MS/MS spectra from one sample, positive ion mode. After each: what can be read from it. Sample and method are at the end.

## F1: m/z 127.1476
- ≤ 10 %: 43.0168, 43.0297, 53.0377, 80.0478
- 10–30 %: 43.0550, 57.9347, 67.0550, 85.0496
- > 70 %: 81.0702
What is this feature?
Ion formula C9H19+; adduct and structure open. Some main peaks are unassigned, so the spectrum may be mixed. Elutes at 2390 s.

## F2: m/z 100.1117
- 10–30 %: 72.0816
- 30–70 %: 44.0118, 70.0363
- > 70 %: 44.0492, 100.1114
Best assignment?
Neutral losses: C2H4 to 72.0816, C4H8 to 44.0492. C6H14N+; most likely C6H13N as [M+H]+. No structure assigned. Elutes at 2392 s.
Candidates, with the chance of each: 1,1,2-trimethylazetidin-1-ium, CC1CC[N+]1(C)C as [M]+, p=9%; N-ethylpyrrolidine, CCN1CCCC1 as [M+H]+, p=6%; 2-ethyl-2,3-dimethylaziridine, CCC1(C)NC1C as [M+H]+, p=6%; none of these, p=79%

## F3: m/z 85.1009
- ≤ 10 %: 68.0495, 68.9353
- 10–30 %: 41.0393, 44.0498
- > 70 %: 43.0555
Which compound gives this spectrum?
Ion formula C6H13+; adduct and structure open. A better scan would help confirm this. Elutes at 2399 s.

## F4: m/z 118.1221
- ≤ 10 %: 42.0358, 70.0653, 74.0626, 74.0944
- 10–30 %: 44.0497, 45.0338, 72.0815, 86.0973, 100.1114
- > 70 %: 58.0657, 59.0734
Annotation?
Neutral losses: H2O to 100.1114, C2H6O to 72.0815. Likely N,N-Diethylethanolamine, CCN(CC)CCO (C6H15NO, [M+H]+). Class: Organonitrogen compounds. Elutes at 2400 s.
Candidates for C6H15NO [M+H]+, with the chance of each: N,N-Diethylethanolamine, CCN(CC)CCO, p=79%; none of these, p=21%

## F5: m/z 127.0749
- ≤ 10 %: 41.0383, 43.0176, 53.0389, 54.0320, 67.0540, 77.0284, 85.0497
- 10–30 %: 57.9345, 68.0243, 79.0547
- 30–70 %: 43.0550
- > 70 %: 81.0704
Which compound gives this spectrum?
Neutral losses: CH2O2 to 81.0704. C7H11O2+; most likely C7H10O2 as [M+H]+. No structure assigned. Elutes at 2401 s.

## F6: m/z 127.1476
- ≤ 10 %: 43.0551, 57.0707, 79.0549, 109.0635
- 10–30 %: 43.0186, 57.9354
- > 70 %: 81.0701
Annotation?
Best ion formula, uncertain: C9H19+. The call may need more than this one scan. Some main peaks are unassigned, so the spectrum may be mixed. Elutes at 2423 s.

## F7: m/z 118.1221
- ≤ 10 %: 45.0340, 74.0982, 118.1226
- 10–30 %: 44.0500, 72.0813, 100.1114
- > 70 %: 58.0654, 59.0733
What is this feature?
Neutral losses: H2O to 100.1114, C2H6O to 72.0813. Likely N,N-Diethylethanolamine, CCN(CC)CCO (C6H15NO, [M+H]+). Class: Organonitrogen compounds. Elutes at 2435 s.
Candidates for C6H15NO [M+H]+, with the chance of each: N,N-Diethylethanolamine, CCN(CC)CCO, p=80%; none of these, p=20%

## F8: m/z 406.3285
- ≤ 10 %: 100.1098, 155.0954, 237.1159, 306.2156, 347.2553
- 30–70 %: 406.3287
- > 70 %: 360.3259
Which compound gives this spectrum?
Best ion formula, uncertain: C23H45NNaO3+. This ion alone may not settle the call. Elutes at 2456 s.

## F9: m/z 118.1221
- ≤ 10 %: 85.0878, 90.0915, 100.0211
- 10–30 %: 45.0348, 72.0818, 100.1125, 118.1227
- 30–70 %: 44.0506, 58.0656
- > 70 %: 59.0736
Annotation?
Neutral losses: H2O to 100.1125. Likely N,N-Diethylethanolamine, CCN(CC)CCO (C6H15NO, [M+H]+). Class: Organonitrogen compounds. Elutes at 2467 s.
Candidates for C6H15NO [M+H]+, with the chance of each: N,N-Diethylethanolamine, CCN(CC)CCO, p=80%; none of these, p=20%

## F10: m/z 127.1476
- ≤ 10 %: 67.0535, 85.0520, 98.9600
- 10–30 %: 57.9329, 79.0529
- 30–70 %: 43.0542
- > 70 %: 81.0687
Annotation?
Ion formula C9H19+; adduct and structure open. Some main peaks are unassigned, so the spectrum may be mixed. Elutes at 2488 s.

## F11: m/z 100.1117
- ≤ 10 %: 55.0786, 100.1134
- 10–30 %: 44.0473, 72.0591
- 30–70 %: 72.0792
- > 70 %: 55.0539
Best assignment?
Neutral losses: C2H7N to 55.0539. Ion formula C6H14N+; adduct and structure open. A better scan would help confirm this. Elutes at 2489 s.

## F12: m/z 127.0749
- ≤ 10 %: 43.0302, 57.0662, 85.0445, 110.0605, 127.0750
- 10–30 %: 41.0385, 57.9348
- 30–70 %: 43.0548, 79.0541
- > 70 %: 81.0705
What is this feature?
Neutral losses: CH2O2 to 81.0705. C7H11O2+; most likely C7H10O2 as [M+H]+. No structure assigned. Elutes at 2509 s.

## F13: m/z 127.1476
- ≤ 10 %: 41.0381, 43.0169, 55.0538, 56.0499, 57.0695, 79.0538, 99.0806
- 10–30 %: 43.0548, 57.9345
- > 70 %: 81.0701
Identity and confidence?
Ion formula C9H19+; adduct and structure open. Some main peaks are unassigned, so the spectrum may be mixed. Elutes at 2524 s.

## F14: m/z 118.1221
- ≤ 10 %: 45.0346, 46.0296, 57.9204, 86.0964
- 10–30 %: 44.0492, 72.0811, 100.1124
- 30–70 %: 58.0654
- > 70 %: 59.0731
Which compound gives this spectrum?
Neutral losses: H2O to 100.1124, C2H6O to 72.0811. Likely N,N-Diethylethanolamine, CCN(CC)CCO (C6H15NO, [M+H]+). Class: Organonitrogen compounds. Elutes at 2536 s.
Candidates for C6H15NO [M+H]+, with the chance of each: N,N-Diethylethanolamine, CCN(CC)CCO, p=80%; none of these, p=20%

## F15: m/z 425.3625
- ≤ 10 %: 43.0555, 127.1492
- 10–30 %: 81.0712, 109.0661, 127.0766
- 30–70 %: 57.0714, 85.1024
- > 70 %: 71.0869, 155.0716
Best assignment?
Best ion formula, uncertain: C26H49O4+. The call may need more than this one scan. Elutes at 2547 s.

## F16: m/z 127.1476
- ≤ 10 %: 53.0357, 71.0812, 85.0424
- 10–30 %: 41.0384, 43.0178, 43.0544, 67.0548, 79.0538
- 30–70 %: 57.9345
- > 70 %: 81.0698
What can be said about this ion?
Ion formula C9H19+; adduct and structure open. Some main peaks are unassigned, so the spectrum may be mixed. Elutes at 2557 s.

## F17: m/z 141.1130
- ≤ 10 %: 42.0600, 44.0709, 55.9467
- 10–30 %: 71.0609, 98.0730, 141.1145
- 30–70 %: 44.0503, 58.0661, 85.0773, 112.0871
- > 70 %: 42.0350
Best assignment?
Best ion formula, uncertain: C6H13N4+. This ion alone may not settle the call. Elutes at 2561 s.

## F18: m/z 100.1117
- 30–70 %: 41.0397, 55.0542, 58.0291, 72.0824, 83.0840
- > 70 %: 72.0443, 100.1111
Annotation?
Neutral losses: C2H7N to 55.0542. Ion formula C6H14N+; adduct and structure open. Elutes at 2565 s.

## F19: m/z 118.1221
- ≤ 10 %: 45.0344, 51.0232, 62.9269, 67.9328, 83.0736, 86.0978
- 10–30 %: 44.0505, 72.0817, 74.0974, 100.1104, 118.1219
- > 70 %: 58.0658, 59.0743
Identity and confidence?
Likely N,N-Diethylethanolamine, CCN(CC)CCO (C6H15NO, [M+H]+). Class: Organonitrogen compounds. Elutes at 2569 s.
Candidates for C6H15NO [M+H]+, with the chance of each: N,N-Diethylethanolamine, CCN(CC)CCO, p=80%; none of these, p=20%

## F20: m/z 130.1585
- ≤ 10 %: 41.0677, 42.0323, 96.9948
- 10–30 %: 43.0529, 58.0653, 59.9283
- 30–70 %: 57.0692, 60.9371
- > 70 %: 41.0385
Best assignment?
Best ion formula, uncertain: C8H20N+. The call may need more than this one scan. Elutes at 2570 s.

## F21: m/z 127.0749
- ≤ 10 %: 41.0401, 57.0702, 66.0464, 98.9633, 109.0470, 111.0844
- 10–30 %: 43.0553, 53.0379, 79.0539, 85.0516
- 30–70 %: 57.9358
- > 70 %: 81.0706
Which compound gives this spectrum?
Neutral losses: CH2O2 to 81.0706. C7H11O2+; most likely C7H10O2 as [M+H]+. No structure assigned. Elutes at 2575 s.

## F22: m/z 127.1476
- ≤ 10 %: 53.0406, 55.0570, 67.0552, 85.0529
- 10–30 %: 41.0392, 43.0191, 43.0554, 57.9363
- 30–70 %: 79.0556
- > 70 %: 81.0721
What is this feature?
Best ion formula, uncertain: C9H19+. The call may need more than this one scan. Some main peaks are unassigned, so the spectrum may be mixed. Elutes at 2590 s.

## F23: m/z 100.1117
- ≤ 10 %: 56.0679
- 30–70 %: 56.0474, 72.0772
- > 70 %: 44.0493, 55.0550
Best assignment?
Neutral losses: C2H7N to 55.0550, C4H8 to 44.0493. C6H14N+; most likely C6H13N as [M+H]+. No structure assigned. Elutes at 2603 s.

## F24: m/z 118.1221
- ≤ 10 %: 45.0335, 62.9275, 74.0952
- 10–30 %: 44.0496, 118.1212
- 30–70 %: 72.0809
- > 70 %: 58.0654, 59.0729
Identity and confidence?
Neutral losses: C2H6O to 72.0809. Likely N,N-Diethylethanolamine, CCN(CC)CCO (C6H15NO, [M+H]+). Class: Organonitrogen compounds. Elutes at 2607 s.
Candidates for C6H15NO [M+H]+, with the chance of each: N,N-Diethylethanolamine, CCN(CC)CCO, p=80%; none of these, p=20%

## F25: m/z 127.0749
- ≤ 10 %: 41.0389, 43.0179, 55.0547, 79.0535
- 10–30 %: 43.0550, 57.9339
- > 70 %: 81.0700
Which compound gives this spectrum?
Neutral losses: CH2O2 to 81.0700. C7H11O2+; most likely C7H10O2 as [M+H]+. No structure assigned. Elutes at 2614 s.

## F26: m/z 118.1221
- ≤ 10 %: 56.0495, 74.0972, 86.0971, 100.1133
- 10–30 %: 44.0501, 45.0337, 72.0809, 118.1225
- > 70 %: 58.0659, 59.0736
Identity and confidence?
Neutral losses: C2H6O to 72.0809. Likely N,N-Diethylethanolamine, CCN(CC)CCO (C6H15NO, [M+H]+). Class: Organonitrogen compounds. Elutes at 2640 s.
Candidates for C6H15NO [M+H]+, with the chance of each: N,N-Diethylethanolamine, CCN(CC)CCO, p=80%; none of these, p=20%

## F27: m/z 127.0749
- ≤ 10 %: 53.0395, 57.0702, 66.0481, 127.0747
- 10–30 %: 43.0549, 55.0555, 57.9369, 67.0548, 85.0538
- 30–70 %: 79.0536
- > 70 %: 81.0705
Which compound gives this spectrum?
Neutral losses: CH2O2 to 81.0705, C2H4O2 to 67.0548. C7H11O2+; most likely C7H10O2 as [M+H]+. No structure assigned. Elutes at 2650 s.

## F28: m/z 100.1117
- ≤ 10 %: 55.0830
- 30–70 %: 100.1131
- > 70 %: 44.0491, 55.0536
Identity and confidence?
Neutral losses: C2H7N to 55.0536, C4H8 to 44.0491. C6H14N+; most likely C6H13N as [M+H]+. No structure assigned. Elutes at 2653 s.

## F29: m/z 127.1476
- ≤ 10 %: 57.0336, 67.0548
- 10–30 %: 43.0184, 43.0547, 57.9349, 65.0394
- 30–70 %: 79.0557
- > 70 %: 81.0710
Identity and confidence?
Ion formula C9H19+; adduct and structure open. Some main peaks are unassigned, so the spectrum may be mixed. Elutes at 2659 s.

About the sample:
Organism or sample type: Homo sapiens
Instrument: 6545 Q-TOF LC/MS
Sample metadata: blank or medium control
Study: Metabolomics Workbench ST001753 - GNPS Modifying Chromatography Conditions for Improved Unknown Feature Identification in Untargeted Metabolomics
Tags: GNPS
Repository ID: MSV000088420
